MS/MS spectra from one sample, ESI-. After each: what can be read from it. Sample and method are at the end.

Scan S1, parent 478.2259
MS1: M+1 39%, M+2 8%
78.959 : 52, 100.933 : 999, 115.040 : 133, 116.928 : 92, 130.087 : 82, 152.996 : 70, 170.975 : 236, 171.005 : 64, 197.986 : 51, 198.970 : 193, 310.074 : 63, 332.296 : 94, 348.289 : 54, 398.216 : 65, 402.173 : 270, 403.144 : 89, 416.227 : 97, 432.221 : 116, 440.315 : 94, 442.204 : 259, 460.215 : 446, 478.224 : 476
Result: Mass differences fit H2O to 460.215, 2 H2O to 442.204, CH2O2 to 432.221. tR 6.6 min. CE 30.

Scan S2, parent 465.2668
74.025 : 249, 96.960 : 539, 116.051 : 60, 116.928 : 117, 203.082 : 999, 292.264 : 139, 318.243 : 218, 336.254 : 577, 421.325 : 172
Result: Unassigned. The spectrum may be mixed. tR 6.4 min. CE 30.

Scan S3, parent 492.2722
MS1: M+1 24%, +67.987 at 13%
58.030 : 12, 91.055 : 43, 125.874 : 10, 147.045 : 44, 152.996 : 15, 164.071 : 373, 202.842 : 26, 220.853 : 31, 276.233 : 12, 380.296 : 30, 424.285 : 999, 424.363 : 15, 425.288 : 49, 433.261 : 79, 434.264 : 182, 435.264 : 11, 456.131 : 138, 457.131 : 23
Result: Best ion formula, uncertain: C28H39NNaO5-. This ion alone may not settle the call. (p = 0.71). tR 6.3 min. CE 30.
Peak assignments: 91.055 = C7H7-; 147.045 = C9H7O2-; 164.071 = C9H10NO2-; 424.285 = C27H38NO3- loss of CHNaO2

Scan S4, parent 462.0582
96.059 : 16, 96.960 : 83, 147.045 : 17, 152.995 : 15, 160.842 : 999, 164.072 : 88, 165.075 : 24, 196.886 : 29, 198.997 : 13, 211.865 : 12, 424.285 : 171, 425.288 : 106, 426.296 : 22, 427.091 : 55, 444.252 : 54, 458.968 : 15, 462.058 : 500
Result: Reads as inorganic or metal-containing ion. (p = 0.80) The spectrum may be mixed. tR 6.4 min. CE 30.

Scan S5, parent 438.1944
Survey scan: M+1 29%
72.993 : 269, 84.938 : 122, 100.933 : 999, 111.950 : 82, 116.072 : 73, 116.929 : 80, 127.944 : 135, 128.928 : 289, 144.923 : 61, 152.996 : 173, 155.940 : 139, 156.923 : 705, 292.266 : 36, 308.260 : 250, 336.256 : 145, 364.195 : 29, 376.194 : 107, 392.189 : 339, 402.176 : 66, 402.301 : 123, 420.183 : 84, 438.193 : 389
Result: Mass differences fit CH2O2 to 392.189. tR 6.5 min. CE 30.

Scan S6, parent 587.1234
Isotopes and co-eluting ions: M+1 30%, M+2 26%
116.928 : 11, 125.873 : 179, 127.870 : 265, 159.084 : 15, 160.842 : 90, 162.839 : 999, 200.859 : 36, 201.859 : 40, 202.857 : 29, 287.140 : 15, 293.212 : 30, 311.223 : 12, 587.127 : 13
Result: Reads as inorganic or metal-containing ion. (p = 0.65). tR 6.3 min. CE 30.

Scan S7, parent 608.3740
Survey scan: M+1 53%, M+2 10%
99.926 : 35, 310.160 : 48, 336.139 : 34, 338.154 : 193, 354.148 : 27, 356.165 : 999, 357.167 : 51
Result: Candidate ion formulas, none certain: C40H50NO4-, score 0.71. If right, neutral C40H51NO4, [M-H]-. If C40H50NO4-: assigned ions: 356.165 C24H22NO2-, 338.154 C24H20NO-, 310.160 C23H20N-. tR 6.5 min. CE 30.

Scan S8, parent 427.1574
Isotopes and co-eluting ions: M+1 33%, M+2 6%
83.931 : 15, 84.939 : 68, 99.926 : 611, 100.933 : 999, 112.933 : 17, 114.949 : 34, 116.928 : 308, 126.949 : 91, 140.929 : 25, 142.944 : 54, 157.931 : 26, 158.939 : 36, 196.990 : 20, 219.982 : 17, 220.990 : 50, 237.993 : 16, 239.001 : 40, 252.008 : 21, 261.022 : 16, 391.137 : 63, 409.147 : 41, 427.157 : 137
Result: Reads as iron adduct ion (FeC15H35N2O6S-). (p = 0.59). tR 6.5 min. CE 30.

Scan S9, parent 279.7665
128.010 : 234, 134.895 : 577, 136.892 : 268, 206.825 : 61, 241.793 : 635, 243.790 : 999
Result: Reads as inorganic or metal-containing ion. (p = 0.80). tR 6.3 min. CE 30.

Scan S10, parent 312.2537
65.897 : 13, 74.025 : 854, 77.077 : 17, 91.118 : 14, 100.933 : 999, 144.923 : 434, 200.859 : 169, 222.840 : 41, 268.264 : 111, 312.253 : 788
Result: Composition C18H34NO3-; not identified further. The spectrum may be mixed. tR 6.4 min. CE 30.

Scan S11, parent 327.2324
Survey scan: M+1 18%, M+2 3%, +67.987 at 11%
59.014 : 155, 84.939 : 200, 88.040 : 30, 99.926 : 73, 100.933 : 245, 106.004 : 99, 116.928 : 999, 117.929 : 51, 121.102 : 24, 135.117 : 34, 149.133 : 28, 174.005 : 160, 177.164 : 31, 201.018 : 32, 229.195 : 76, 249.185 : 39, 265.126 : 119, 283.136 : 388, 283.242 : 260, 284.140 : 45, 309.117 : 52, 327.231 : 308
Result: Composition C22H31O2-; not identified further. tR 6.6 min. CE 30.

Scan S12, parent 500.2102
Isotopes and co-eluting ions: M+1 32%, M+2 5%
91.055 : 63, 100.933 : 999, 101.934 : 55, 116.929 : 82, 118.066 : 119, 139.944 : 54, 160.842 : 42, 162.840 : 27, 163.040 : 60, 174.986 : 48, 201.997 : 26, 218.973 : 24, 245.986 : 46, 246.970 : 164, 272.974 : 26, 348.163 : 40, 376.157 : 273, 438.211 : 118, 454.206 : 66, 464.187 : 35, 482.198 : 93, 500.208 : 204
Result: Unknown. tR 6.5 min. CE 30.

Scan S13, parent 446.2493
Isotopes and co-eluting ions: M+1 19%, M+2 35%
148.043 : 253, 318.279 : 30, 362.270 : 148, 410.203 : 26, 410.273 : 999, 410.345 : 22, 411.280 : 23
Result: Best ion formula, uncertain: C23H41ClNO3S-. (p = 0.52). tR 6.5 min. CE 30.
Peak assignments: 148.043 = C5H10NO2S-; 362.270 = C22H36NO3- loss of CH5ClS; 410.273 = C23H40NO3S- loss of HCl

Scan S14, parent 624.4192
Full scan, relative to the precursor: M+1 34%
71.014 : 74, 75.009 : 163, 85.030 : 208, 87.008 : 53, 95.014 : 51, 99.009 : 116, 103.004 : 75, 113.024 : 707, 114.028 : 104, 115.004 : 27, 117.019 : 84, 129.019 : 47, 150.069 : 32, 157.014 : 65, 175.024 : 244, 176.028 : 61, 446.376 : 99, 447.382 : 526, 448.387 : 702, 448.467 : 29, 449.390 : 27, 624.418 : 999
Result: Composition C35H59O9-; not identified further. What was isolated is the M+1 isotope of that ion. (p = 0.97). tR 6.5 min. CE 30.

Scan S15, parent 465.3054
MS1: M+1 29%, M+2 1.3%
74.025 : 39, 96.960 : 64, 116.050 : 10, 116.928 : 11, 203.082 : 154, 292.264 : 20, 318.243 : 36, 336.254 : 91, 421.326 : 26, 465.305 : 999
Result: Best ion formula, uncertain: C27H45O4S-. tR 6.4 min. CE 30.

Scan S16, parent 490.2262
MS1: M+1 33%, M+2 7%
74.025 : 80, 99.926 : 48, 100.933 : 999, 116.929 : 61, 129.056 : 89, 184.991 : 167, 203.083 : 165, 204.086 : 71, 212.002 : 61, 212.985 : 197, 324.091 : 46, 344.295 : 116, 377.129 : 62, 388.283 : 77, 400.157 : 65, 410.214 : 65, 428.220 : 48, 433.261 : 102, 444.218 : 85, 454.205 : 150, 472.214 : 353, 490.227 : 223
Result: Mass differences fit 2 H2O to 454.205. tR 6.4 min. CE 30.

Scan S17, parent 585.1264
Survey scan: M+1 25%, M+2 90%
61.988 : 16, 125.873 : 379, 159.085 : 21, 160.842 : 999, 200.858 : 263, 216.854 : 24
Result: Reads as inorganic or metal-containing ion. (p = 0.65). tR 6.3 min. CE 30.

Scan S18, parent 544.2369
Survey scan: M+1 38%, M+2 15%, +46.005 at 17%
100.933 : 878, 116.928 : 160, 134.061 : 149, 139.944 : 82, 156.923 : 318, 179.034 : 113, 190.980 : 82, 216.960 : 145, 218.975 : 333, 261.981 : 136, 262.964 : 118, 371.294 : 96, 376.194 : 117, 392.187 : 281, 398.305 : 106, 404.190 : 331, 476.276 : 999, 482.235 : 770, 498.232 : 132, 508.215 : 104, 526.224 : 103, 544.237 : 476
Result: Mass differences fit CH2O2 to 498.232. tR 6.4 min. CE 30.

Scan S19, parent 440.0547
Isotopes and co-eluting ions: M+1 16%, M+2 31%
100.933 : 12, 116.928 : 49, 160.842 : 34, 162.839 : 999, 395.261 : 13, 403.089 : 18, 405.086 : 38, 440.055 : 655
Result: Reads as inorganic or metal-containing ion. (p = 0.80). tR 6.4 min. CE 30.

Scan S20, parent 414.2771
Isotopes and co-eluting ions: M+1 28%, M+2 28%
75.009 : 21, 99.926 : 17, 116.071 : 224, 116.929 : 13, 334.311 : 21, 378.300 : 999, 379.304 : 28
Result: Ion C23H41ClNO3-, likely [M+Cl]- of C23H41NO3; structure open. (p = 0.98). tR 6.6 min. CE 30.
Peak assignments: 116.071 = C5H10NO2-; 378.300 = C23H40NO3- loss of HCl

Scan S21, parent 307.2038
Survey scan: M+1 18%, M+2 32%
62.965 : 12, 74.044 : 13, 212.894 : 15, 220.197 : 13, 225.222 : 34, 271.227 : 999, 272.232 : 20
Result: [M+Cl]- of C16H32O3; a weak lead is hydroxyhexadecanoate, CCCCCCCCCCCCCCC(O)C(=O)O or something close to it. Class: Fatty Acyls. (p = 0.55). tR 6.5 min. CE 30.
Possible structures for C16H32O3 [M+Cl]- (probability): hydroxyhexadecanoate, CCCCCCCCCCCCCCC(O)C(=O)O 28%; 7-hydroxyhexadecanoic acid, CCCCCCCCCC(O)CCCCCC(=O)O 9%; 16-hydroxypalmitic acid, O=C(O)CCCCCCCCCCCCCCCO 9%; something else 54%
Peak assignments: 271.227 = C16H31O3- loss of HCl

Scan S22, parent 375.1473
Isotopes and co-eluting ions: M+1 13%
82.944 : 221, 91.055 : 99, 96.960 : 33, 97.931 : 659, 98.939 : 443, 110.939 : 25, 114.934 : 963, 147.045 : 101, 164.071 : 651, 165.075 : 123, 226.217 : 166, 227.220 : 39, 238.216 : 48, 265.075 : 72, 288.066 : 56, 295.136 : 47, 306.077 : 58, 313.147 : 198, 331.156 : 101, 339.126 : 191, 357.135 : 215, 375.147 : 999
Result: Mass differences fit 2 H2O to 339.126. tR 6.4 min. CE 30.

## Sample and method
Species: Mus musculus
MS platform: Thermo Orbitrap Exploris 120
Treatment: sodium fluoride (gavage)
Time: 8 weeks
Extract: 80% methanol-water
Material: ileal contents
Strain: C57BL/6J
Dose: 24 mg/kg
Title: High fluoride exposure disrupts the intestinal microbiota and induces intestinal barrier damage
